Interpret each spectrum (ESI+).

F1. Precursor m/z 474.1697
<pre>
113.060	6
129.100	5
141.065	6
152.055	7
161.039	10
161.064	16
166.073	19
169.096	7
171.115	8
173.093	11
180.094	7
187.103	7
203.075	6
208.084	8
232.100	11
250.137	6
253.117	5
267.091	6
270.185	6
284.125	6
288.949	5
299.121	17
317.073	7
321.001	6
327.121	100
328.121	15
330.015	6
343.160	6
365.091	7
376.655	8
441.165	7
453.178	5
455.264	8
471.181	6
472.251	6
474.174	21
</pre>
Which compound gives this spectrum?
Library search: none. No confident formula. By mass alone: 141.065 C6H9N2O2+, 113.060 C6H9O2+. tR 2.3 min.

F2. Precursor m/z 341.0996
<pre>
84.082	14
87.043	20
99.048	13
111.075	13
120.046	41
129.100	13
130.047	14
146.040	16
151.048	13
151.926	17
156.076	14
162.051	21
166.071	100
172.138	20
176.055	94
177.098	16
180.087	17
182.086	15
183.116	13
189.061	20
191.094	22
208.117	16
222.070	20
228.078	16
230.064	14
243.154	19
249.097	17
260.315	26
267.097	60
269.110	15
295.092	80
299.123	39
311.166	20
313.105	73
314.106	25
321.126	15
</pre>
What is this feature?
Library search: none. No confident formula. Losses from the precursor: CO to 313.105. By mass alone: 156.076 C6H10N3O2+, 87.043 C4H7O2+. tR 2.3 min.

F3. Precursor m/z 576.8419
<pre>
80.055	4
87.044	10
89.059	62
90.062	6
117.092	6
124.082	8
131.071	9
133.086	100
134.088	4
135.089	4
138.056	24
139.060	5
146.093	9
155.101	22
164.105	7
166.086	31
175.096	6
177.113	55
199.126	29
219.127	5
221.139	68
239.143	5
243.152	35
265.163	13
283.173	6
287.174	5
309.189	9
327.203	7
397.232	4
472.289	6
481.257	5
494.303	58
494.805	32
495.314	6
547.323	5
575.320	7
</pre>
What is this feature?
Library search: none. No confident formula. By mass alone: 133.086 C6H13O3+, 89.059 C4H9O2+, 87.044 C4H7O2+. Possible markers: 133.086 (polyethylene glycol unit), 89.059 (polyethylene glycol unit). tR 3.5 min.

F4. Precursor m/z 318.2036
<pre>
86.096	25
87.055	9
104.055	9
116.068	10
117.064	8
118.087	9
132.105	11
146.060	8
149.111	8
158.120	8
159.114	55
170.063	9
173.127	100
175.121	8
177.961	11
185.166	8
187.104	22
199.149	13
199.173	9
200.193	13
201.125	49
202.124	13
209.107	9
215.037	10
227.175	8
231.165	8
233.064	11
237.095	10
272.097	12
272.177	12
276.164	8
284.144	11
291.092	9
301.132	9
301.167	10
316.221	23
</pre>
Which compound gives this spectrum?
Ion formula probably C14H28N3O5+. A better scan would help confirm this. tR 2.4 min.

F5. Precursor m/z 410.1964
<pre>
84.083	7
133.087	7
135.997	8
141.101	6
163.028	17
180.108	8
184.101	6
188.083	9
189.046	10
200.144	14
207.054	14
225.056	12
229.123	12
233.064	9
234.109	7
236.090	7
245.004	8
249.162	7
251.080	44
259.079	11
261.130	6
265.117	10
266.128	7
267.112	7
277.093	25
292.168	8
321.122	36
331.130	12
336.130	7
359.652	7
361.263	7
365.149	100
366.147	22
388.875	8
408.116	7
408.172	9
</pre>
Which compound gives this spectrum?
Ion formula probably C24H28NO5+. A better scan would help confirm this. Some main peaks are unassigned, so the spectrum may be mixed. tR 2.4 min.

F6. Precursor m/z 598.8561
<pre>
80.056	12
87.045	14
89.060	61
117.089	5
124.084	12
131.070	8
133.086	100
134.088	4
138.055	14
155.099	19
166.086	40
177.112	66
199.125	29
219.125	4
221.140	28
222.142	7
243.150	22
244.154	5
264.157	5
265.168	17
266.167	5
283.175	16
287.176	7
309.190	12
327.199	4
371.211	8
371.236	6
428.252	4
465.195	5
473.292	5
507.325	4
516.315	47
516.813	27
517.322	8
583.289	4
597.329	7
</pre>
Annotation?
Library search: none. No confident formula. By mass alone: 138.055 C7H8NO2+, 133.086 C6H13O3+, 89.060 C4H9O2+. Possible markers: 133.086 (polyethylene glycol unit), 89.060 (polyethylene glycol unit). tR 3.5 min.

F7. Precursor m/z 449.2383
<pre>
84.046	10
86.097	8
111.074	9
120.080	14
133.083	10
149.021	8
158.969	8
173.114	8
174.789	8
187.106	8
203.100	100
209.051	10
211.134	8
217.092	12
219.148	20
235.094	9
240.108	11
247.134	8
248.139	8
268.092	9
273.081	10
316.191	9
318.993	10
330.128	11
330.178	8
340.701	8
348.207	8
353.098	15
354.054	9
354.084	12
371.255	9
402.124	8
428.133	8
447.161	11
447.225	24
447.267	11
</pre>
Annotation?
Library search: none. No confident formula. By mass alone: 120.080 C8H10N+, 86.097 C5H12N+. tR 2.3 min.

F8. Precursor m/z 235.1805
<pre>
86.096	60 = C5H12N+ loss of C9H11NO
87.099	3
235.180	100 = precursor
</pre>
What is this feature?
C14H23N2O+; most likely C14H22N2O as [M+H]+. No structure assigned. Estimated probability 0.99. tR 2.5 min.

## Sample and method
Source: Homo sapiens
Instrument: maXis impact HD
Material: stool (fecal swab)
Extract: 90% ethanol-water
Method: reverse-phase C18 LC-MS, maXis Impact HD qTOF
Dataset: American Gut Phase 1 - Metabolomics
Repository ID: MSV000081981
